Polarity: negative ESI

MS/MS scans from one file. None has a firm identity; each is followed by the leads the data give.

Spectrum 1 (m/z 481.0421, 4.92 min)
>30%: m/z 481.0419 [C24H17O7S2- (precursor)]
10-30%: m/z 108.0217 [C6H4O2-•],123.0088,324.0463 [C18H12O4S-•],356.0357 [C18H12O6S-•]
Call: Best ion formula, uncertain: C24H17O7S2-. (p = 0.54).
Chance of each structure for C24H18O7S2 [M-H]-: O=S(=O)(c1ccc(O)cc1)c1ccc(Oc2ccc(S(=O)(=O)c3ccc(O)cc3)cc2)cc1: 0.13; O=S(=O)(c1ccc(Oc2ccc(S(=O)(=O)c3ccccc3O)cc2)cc1)c1ccccc1O: 0.07; O=S(=O)(c1ccc(Oc2ccc(S(=O)(=O)c3cccc(O)c3)cc2)cc1)c1cccc(O)c1: 0.07; O=S(=O)(c1cccc(O)c1)c1cccc(Oc2cccc(S(=O)(=O)c3cccc(O)c3)c2)c1: 0.05; O=S(=O)(c1ccc(O)cc1)c1cccc(Oc2cccc(S(=O)(=O)c3ccc(O)cc3)c2)c1: 0.04; other: 0.64

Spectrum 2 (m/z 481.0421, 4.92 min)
>30%: m/z 481.0422 [C24H17O7S2- (precursor)]
10-30%: m/z 324.0463 [C18H12O4S-•]
<10%: m/z 123.0089,202.0788
Call: Likely formula C24H18O7S2 ([M-H]-, ion C24H17O7S2-). Class: Benzene and substituted derivatives. (p = 0.73).
Chance of each structure for C24H18O7S2 [M-H]-: O=S(=O)(c1ccc(O)cc1)c1ccc(Oc2ccc(S(=O)(=O)c3ccc(O)cc3)cc2)cc1: 0.24; O=S(=O)(Oc1ccccc1)c1ccc(Oc2ccc(S(=O)(=O)Oc3ccccc3)cc2)cc1 (in silico): 0.04; O=S(=O)(c1ccc(Oc2ccc(S(=O)(=O)c3cccc(O)c3)cc2)cc1)c1cccc(O)c1: 0.04; other: 0.68

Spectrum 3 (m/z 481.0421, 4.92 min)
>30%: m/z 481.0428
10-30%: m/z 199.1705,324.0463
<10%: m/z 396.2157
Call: Best ion formula, uncertain: C24H17O7S2-. A better scan would help confirm this.

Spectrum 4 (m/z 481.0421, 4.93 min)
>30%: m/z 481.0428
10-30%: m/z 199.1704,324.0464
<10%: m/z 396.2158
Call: Best ion formula, uncertain: C24H17O7S2-. A better scan would help confirm this.

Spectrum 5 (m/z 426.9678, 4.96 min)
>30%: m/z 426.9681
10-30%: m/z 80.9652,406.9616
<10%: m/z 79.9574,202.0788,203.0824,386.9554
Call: Reads as inorganic or metal-containing ion. (p = 0.80)

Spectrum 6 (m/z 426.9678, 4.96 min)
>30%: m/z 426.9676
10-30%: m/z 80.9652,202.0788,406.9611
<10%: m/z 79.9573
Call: Reads as inorganic or metal-containing ion. (p = 0.80)

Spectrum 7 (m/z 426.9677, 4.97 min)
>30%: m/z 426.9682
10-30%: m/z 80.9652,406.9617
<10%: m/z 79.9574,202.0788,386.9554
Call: Reads as inorganic or metal-containing ion. (p = 0.80)

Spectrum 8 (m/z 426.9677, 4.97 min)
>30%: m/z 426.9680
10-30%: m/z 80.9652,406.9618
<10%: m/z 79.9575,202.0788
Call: Reads as inorganic or metal-containing ion. (p = 0.80)

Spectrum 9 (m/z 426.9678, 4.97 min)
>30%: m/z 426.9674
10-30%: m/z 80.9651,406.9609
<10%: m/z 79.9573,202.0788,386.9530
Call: Reads as inorganic or metal-containing ion. (p = 0.80)

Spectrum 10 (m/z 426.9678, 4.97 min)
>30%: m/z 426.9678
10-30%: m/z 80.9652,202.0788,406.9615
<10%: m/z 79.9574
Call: Reads as inorganic or metal-containing ion. (p = 0.80)

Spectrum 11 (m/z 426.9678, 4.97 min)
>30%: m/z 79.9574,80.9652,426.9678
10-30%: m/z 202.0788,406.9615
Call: Reads as inorganic or metal-containing ion. (p = 0.80)

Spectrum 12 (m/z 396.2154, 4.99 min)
>30%: m/z 199.1706 [C12H23O2- loss of C5H12NO5P],396.2158 [C17H35NO7P- (precursor)]
<10%: m/z 202.0788
Call: A weak lead: LPE 12:0, C17H36NO7P, [M-H]-. (p = 0.56)

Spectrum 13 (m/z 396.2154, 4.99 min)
>30%: m/z 199.1705 [C12H23O2- loss of C5H12NO5P]
10-30%: m/z 396.2158 [C17H35NO7P- (precursor)]
<10%: m/z 78.9591 [O3P-],202.0788
Call: A weak lead: LPE 12:0, C17H36NO7P, [M-H]-. (p = 0.56)

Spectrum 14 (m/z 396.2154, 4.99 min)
>30%: m/z 199.1704 [C12H23O2- loss of C5H12NO5P],396.2155 [C17H35NO7P- (precursor)]
<10%: m/z 202.0788
Call: A weak lead: LPE 12:0, C17H36NO7P, [M-H]-. (p = 0.56)

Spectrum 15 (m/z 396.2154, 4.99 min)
>30%: m/z 199.1705 [C12H23O2- loss of C5H12NO5P],396.2156 [C17H35NO7P- (precursor)]
<10%: m/z 202.0788
Call: A weak lead: LPE 12:0, C17H36NO7P, [M-H]-. (p = 0.56)

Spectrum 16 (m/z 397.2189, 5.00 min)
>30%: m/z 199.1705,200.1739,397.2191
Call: Ion formula C17H35NO7P-; adduct and structure open. The selected precursor is its M+1 isotope peak.
